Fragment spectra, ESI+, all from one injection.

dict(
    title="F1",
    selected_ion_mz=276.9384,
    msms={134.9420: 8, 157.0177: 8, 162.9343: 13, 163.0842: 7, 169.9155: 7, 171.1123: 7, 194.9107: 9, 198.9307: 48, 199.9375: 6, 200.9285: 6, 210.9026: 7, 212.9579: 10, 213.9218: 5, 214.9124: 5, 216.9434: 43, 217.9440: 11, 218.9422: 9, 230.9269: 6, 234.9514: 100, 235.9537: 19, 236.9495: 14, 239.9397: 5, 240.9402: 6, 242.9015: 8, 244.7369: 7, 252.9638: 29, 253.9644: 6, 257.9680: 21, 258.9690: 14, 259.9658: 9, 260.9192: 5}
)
Reads as inorganic or metal-containing ion. Confidence 0.80. tR 33.1 min.

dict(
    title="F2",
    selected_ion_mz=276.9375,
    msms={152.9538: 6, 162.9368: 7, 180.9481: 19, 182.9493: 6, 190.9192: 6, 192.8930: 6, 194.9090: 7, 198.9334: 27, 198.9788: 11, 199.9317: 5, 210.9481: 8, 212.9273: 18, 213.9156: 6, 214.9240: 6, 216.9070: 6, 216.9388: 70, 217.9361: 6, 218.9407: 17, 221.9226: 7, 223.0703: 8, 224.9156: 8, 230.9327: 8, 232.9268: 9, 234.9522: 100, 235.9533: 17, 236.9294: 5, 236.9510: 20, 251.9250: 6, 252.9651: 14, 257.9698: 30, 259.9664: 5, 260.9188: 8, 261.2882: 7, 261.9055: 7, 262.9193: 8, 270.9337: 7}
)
Reads as inorganic or metal-containing ion. Confidence 0.80. tR 34.2 min.

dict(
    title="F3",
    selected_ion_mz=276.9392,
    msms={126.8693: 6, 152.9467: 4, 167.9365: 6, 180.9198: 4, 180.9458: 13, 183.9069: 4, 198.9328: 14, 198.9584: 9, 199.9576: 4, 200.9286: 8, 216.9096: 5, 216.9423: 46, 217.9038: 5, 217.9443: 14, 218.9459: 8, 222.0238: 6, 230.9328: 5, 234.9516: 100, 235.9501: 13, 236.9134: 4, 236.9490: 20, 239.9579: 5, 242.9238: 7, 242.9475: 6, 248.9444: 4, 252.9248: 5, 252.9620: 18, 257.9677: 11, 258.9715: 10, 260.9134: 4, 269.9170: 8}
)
Reads as inorganic or metal-containing ion. Confidence 0.80. tR 30.8 min.

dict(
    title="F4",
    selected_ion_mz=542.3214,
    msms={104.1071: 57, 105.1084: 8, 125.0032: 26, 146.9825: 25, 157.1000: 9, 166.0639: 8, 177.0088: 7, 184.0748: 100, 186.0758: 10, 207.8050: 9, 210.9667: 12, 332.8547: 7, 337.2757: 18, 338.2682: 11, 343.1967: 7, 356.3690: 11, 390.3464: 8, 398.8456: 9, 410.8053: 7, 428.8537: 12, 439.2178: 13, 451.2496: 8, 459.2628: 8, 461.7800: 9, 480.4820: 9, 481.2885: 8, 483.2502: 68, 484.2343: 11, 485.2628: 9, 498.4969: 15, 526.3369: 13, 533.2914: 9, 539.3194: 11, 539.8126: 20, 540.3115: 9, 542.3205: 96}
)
Likely the lipid LPC 20:5 (C28H48NO7P, [M+H]+). Confidence 0.74. tR 39.8 min.
Fragment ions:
  104.1071 = C5H14NO+
  146.9825 = C4H4O4P+
  157.1000 = C12H13+
  186.0758 = C8H12NO4+
  337.2757 = C21H37O3+
  338.2682 = C20H36NO3+
  483.2502 = C25H40O7P+
  485.2628 = C25H42O7P+
  542.3205 = C28H49NO7P+ (precursor)

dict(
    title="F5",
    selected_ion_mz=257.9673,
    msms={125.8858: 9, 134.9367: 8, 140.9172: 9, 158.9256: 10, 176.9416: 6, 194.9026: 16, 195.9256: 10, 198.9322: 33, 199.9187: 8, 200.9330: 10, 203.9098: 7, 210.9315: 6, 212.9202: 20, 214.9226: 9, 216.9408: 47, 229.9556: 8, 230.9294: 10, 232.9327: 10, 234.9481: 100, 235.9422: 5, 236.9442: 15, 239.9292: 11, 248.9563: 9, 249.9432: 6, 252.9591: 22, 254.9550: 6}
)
Reads as inorganic or metal-containing ion. Confidence 0.80. tR 33.3 min.

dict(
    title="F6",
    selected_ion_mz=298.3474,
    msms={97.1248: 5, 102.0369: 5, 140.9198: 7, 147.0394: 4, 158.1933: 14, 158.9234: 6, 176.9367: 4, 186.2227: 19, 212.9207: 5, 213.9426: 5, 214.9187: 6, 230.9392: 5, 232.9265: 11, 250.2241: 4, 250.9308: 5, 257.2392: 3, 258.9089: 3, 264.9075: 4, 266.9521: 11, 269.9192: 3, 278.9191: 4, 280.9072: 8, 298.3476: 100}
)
Tentative composition C20H44N+. tR 35.8 min.

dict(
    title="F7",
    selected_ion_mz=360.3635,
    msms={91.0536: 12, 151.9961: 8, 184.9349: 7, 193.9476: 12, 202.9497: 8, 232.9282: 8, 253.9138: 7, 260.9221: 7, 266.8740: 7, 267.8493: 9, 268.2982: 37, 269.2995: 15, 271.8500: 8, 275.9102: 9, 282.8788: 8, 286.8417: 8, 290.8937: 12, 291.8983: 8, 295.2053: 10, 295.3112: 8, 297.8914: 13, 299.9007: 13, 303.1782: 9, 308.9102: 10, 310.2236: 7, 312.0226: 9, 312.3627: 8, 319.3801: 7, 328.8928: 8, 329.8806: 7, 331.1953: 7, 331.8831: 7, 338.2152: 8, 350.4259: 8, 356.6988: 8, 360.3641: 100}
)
[M]+ of C25H46N; a weak lead is Cetalkonium, CCCCCCCCCCCCCCCC[N+](C)(C)Cc1ccccc1 or something close to it. tR 38.9 min.

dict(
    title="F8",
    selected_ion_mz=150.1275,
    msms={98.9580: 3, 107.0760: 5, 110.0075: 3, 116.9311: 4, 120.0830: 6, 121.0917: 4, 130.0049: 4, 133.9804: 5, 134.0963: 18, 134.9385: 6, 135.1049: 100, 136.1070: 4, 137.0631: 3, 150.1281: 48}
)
Ion formula C10H16N+; adduct and structure open. A better scan would help confirm this. Confidence 0.95. tR 31.1 min.
Fragment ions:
  134.0963 = C9H12N+
  150.1281 = C10H16N+ (precursor)

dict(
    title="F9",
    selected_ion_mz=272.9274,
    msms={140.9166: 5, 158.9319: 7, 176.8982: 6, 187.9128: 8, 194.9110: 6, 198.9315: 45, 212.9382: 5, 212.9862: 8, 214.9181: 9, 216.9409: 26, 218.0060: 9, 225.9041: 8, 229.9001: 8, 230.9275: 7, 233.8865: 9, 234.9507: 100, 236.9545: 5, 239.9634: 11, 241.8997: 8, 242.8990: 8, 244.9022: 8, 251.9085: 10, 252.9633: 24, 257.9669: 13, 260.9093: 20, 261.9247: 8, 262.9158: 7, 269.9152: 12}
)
Reads as inorganic or metal-containing ion. Confidence 0.80. tR 28.6 min.

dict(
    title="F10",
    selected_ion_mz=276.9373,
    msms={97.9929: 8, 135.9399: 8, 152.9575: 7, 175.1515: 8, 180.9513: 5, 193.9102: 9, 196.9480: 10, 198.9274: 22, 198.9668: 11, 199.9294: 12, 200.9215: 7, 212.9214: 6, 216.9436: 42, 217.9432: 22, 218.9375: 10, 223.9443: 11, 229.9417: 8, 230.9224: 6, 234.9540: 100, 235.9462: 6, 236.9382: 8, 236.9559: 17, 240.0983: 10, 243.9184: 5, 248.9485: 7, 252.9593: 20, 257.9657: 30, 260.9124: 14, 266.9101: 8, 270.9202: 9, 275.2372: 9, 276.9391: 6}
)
Reads as inorganic or metal-containing ion. A better scan would help confirm this. Confidence 0.58. tR 36.6 min.

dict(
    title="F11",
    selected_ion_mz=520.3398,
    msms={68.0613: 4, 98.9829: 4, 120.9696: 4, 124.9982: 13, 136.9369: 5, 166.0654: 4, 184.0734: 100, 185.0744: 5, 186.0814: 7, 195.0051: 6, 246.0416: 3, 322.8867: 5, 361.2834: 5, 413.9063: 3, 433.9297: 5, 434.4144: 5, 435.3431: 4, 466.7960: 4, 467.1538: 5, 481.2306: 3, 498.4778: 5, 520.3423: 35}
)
Ion C26H51NO7P+, likely [M+H]+ of C26H50NO7P; structure open. Confidence 0.92. tR 39.2 min.
Fragment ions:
  120.9696 = C2H2O4P+
  124.9982 = C2H6O4P+
  184.0734 = C5H15NO4P+
  195.0051 = C5H8O6P+
  520.3423 = C26H51NO7P+ (precursor)

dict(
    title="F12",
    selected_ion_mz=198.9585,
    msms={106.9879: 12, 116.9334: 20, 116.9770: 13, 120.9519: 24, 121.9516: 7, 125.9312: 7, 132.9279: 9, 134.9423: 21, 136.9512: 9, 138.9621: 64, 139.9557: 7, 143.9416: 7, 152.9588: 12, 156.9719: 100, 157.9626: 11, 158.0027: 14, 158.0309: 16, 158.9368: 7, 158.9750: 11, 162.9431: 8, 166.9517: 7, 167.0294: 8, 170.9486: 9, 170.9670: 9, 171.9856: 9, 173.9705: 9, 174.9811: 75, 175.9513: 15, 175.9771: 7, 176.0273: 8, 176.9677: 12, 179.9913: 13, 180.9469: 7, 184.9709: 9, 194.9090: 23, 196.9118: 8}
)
Reads as inorganic or metal-containing ion. Confidence 0.80. tR 31.2 min.

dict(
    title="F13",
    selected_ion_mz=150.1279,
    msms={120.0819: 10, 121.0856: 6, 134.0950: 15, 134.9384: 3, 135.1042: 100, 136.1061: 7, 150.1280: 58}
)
Tentative composition C10H16N+. Confidence 0.90. tR 35.8 min.
Fragment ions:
  120.0819 = C8H10N+
  134.0950 = C9H12N+
  150.1280 = C10H16N+ (precursor)

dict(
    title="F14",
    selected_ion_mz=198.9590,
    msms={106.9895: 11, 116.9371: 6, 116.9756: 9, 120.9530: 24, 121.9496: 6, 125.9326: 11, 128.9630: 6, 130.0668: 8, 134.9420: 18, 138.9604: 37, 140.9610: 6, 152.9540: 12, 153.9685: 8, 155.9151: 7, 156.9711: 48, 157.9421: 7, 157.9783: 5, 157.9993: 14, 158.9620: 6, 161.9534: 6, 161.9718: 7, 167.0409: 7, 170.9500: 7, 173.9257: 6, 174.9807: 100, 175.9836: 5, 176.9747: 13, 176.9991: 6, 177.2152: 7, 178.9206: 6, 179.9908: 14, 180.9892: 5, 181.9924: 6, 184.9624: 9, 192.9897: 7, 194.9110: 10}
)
Reads as inorganic or metal-containing ion. Confidence 0.80. tR 29.9 min.

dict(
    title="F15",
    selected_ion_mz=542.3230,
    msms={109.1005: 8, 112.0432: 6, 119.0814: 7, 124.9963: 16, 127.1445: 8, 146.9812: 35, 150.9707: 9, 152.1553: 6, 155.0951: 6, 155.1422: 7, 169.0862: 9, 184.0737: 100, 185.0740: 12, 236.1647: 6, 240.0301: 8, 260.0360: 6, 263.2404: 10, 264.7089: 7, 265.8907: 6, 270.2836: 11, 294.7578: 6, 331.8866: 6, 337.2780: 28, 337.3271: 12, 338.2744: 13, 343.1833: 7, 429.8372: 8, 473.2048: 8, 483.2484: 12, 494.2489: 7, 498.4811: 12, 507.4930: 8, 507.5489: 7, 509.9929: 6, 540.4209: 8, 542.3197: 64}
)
Tentative composition C28H49NO7P+. Class: Glycerophospholipids. Confidence 0.82. tR 39.3 min.
Fragment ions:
  109.1005 = C8H13+
  155.1422 = C10H19O+
  169.0862 = C9H13O3+
  184.0737 = C5H15NO4P+
  236.1647 = C14H22NO2+
  263.2404 = C18H31O+
  483.2484 = C25H40O7P+
  542.3197 = C28H49NO7P+ (precursor)

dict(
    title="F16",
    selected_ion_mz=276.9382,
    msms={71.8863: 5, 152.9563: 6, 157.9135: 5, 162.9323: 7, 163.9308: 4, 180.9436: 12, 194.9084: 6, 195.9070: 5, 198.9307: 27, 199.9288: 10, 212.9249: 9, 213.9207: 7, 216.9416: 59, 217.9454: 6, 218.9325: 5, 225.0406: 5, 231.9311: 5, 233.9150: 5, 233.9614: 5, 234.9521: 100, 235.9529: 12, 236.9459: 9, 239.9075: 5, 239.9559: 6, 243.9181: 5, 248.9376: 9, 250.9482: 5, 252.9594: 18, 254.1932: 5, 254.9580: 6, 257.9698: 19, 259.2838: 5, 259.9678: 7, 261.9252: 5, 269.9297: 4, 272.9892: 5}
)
Reads as inorganic or metal-containing ion. Confidence 0.80. tR 29.2 min.

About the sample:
Organism or sample type: Homo sapiens
Instrument: maXis
Study design: Metabolomics of human cystic fibrosis lung tissue samples analysed by mass spectrometry.
Material: lung tissue
Method: maXis instrument
Clinical group: cystic fibrosis
Study: CysticFibrosis LungTissue
